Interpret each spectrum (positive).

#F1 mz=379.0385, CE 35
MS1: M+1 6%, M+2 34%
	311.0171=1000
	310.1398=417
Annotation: Reads as inorganic or metal-containing ion. This scan alone may not settle the call. It comes off at 24.0 min.

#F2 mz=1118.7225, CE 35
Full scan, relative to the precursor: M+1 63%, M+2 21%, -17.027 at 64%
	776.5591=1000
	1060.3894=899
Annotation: Tentative composition C60H96N9O11+. This ion alone may not settle the call. It comes off at 24.2 min.

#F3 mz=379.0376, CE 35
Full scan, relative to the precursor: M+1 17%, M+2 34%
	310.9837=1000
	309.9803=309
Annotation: Reads as inorganic or metal-containing ion. This scan alone may not settle the call. It comes off at 24.8 min.

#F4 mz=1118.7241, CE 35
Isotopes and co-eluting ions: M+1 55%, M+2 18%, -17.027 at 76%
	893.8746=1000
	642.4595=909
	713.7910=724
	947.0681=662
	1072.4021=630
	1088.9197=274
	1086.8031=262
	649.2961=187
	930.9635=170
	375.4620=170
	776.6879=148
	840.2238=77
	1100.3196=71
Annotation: Composition C60H96N9O11+; not identified further. This ion alone may not settle the call. Much of the strong signal is not assigned to this ion. It comes off at 24.3 min.

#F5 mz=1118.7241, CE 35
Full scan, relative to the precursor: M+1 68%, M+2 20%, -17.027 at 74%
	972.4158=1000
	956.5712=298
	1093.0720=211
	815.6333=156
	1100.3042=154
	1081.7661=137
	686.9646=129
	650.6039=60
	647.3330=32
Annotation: Tentative composition C60H96N9O11+. This ion alone may not settle the call. Much of the strong signal is not assigned to this ion. It comes off at 25.8 min.

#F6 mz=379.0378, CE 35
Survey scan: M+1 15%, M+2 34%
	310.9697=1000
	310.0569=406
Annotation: Reads as inorganic or metal-containing ion. This scan alone may not settle the call. It comes off at 24.7 min.

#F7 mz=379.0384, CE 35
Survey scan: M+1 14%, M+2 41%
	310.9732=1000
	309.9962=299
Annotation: Reads as inorganic or metal-containing ion. This scan alone may not settle the call. It comes off at 25.7 min.

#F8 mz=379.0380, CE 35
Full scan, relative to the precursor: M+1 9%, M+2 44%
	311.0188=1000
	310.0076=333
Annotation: Reads as inorganic or metal-containing ion. This scan alone may not settle the call. It comes off at 25.4 min.

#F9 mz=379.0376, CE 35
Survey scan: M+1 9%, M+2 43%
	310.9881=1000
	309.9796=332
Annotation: Reads as inorganic or metal-containing ion. This scan alone may not settle the call. It comes off at 24.8 min.

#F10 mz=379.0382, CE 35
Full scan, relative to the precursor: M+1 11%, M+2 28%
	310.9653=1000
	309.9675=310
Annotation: Reads as inorganic or metal-containing ion. This scan alone may not settle the call. It comes off at 25.6 min.

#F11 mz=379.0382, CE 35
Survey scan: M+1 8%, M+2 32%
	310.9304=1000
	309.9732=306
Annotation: Reads as inorganic or metal-containing ion. This scan alone may not settle the call. It comes off at 25.7 min.

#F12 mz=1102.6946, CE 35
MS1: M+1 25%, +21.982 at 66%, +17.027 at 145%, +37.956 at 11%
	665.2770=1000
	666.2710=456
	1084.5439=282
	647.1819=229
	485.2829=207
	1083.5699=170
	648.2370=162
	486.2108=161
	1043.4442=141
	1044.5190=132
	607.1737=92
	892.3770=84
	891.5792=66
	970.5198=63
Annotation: [M+H]+ of C60H92N8O11; a weak lead is Aureobasidin A, CCC(C)C1NC(=O)C2CCCN2C(=O)C(Cc2ccccc2)N(C)C(=O)C(Cc2ccccc2)NC(=O)C(C(C)C)N(C)C(=O)C(C(C)CC)OC(=O)C(C(C)(C)O)N(C)C(=O)C(CC(C)C)NC(=O)C(C(C)C)N(C)C1=O or something close to it. What was isolated is the M+1 isotope of that ion. It comes off at 25.0 min.

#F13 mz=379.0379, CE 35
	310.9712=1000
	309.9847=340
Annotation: Reads as inorganic or metal-containing ion. This scan alone may not settle the call. It comes off at 24.1 min.

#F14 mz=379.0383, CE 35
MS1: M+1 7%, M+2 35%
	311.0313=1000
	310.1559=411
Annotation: Reads as inorganic or metal-containing ion. This scan alone may not settle the call. It comes off at 24.1 min.

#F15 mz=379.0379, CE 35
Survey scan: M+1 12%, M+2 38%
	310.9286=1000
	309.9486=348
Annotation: Reads as inorganic or metal-containing ion. This scan alone may not settle the call. It comes off at 24.6 min.

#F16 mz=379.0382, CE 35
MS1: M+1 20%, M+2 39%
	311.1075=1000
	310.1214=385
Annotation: Reads as inorganic or metal-containing ion. This scan alone may not settle the call. It comes off at 24.1 min.

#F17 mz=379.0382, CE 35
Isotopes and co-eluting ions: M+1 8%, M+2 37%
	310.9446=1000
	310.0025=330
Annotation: Reads as inorganic or metal-containing ion. This scan alone may not settle the call. It comes off at 25.5 min.

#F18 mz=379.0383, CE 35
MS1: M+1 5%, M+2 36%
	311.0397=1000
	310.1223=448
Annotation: Reads as inorganic or metal-containing ion. This scan alone may not settle the call. It comes off at 25.4 min.

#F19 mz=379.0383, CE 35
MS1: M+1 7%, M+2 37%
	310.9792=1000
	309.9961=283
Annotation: Reads as inorganic or metal-containing ion. This scan alone may not settle the call. It comes off at 24.9 min.

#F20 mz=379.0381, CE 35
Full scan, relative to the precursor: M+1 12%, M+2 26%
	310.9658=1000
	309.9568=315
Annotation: Reads as inorganic or metal-containing ion. This scan alone may not settle the call. It comes off at 24.7 min.

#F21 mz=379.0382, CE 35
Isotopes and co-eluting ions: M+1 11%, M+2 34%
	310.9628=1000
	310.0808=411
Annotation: Reads as inorganic or metal-containing ion. This scan alone may not settle the call. It comes off at 24.0 min.

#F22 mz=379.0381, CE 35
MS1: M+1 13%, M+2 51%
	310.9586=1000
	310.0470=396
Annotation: Reads as inorganic or metal-containing ion. This scan alone may not settle the call. It comes off at 24.7 min.

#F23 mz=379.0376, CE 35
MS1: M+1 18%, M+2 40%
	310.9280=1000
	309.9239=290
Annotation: Reads as inorganic or metal-containing ion. This scan alone may not settle the call. It comes off at 24.9 min.

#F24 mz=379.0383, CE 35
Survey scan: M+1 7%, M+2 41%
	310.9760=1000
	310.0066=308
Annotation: Reads as inorganic or metal-containing ion. This scan alone may not settle the call. It comes off at 24.9 min.

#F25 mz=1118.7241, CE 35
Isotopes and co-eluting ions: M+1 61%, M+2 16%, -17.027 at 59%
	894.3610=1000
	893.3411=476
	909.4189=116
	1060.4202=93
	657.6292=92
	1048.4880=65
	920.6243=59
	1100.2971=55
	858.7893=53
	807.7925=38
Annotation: Tentative composition C60H96N9O11+. This ion alone may not settle the call. Much of the strong signal is not assigned to this ion. It comes off at 25.0 min.

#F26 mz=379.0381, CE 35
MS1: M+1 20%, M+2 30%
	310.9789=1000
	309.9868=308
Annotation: Reads as inorganic or metal-containing ion. This scan alone may not settle the call. It comes off at 24.6 min.

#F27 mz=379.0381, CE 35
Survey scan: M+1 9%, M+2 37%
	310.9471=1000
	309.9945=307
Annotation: Reads as inorganic or metal-containing ion. This scan alone may not settle the call. It comes off at 24.6 min.

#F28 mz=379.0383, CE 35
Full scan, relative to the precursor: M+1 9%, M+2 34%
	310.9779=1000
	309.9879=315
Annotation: Reads as inorganic or metal-containing ion. This scan alone may not settle the call. It comes off at 25.5 min.

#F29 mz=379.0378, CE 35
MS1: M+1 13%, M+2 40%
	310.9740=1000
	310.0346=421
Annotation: Reads as inorganic or metal-containing ion. This scan alone may not settle the call. It comes off at 25.4 min.

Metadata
Species named by the depositors: Brassica oleracea var. capitata
MS platform: LTQ-FT (Thermo Fisher Scientific)
This injection: tissue: leaf; cultivar: Kanroku; organism: Brassica oleracea var. capitata
Data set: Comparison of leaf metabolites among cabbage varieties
